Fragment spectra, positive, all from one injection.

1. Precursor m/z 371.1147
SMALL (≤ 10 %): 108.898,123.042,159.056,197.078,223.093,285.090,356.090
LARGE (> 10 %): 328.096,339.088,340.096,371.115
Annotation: Precursor loses CH4O to 339.088. Tentative formulas, best first: C21H15N4O3+, score 0.17. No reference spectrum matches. It comes off at 5.8 min.

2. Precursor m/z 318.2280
LARGE (> 10 %): 97.065 [C6H9O+],99.044 [C5H7O2+],101.060 [C5H9O2+],109.065 [C7H9O+],113.060 [C6H9O2+],115.075 [C6H11O2+],123.081,125.096 [C8H13O+],133.102 [C10H13+],151.112 [C10H15O+],169.122 [C10H17O2+],175.112,233.154 [C15H21O2+ (loss of CH11NO3)],251.165 [C15H23O3+ (loss of CH9NO2)]
Annotation: Ion C16H32NO5+, likely [M+NH4]+ of C16H28O5; structure open. It comes off at 6.4 min.

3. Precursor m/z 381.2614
SMALL (≤ 10 %): 137.058 [C6H10NaO2+],173.079 [C6H14NaO4+],179.069 [C8H12NaO3+],193.084 [C9H14NaO3+],195.099 [C9H16NaO3+],237.109 [C11H18NaO4+],251.126 [C12H20NaO4+],267.121 [C12H20NaO5+],307.154,323.147
LARGE (> 10 %): 123.042,171.063 [C6H12NaO4+],209.079 [C9H14NaO4+],381.262 [precursor]
Annotation: Tentative composition C20H38NaO5+. It comes off at 9.7 min.

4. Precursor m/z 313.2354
LARGE (> 10 %): 81.070 [C6H9+],85.065 [C5H9O+],95.049 [C6H7O+],95.086 [C7H11+],109.101 [C8H13+],113.060 [C6H9O2+],123.042,123.080,131.070 [C6H11O3+],137.058,159.102 [C8H15O3+],181.083,197.078,313.235 [precursor]
Annotation: Ion C16H34NaO4+, likely [M+Na]+ of C16H34O4; structure open. Class: Organooxygen compounds. Another ion of the same compound would help confirm this. It comes off at 10.4 min.

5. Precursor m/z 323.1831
SMALL (≤ 10 %): 123.081,137.057 [C6H10NaO2+],177.089 [C9H14NaO2+],179.068 [C8H12NaO3+],237.110 [C11H18NaO4+ (loss of C5H10O)],263.126 [C13H20NaO4+ (loss of C3H8O)],277.140 [C14H22NaO4+ (loss of C2H6O)]
LARGE (> 10 %): 123.042,193.084 [C9H14NaO3+],209.079 [C9H14NaO4+],211.058 [C8H12NaO5+],235.131 [C12H20NaO3+ (loss of C4H8O2)],265.105 [C12H18NaO5+ (loss of C4H10)],323.184 [precursor]
Annotation: Tentative composition C16H28NaO5+. It comes off at 10.5 min.

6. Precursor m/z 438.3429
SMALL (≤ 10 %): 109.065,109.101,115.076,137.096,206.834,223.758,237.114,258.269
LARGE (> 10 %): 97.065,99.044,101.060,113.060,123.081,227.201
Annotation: Tentative formulas, best first: C22H48NO7+, score 0.72. The first would be C22H44O7 as [M+NH4]+. Assuming C22H48NO7+: assigned ions: 227.201 C14H27O2+, 137.096 C9H13O+, 115.076 C6H11O2+, 113.060 C6H9O2+, 109.101 C8H13+, 109.065 C7H9O+, 101.060 C5H9O2+, 99.044 C5H7O2+, 97.065 C6H9O+. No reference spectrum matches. It comes off at 10.7 min.

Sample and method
Species named by the depositors: Coral
Acquired on: Q Exactive
Data set: Coral Organelles
Keywords: Coral, non-targted metabolomics
Accession: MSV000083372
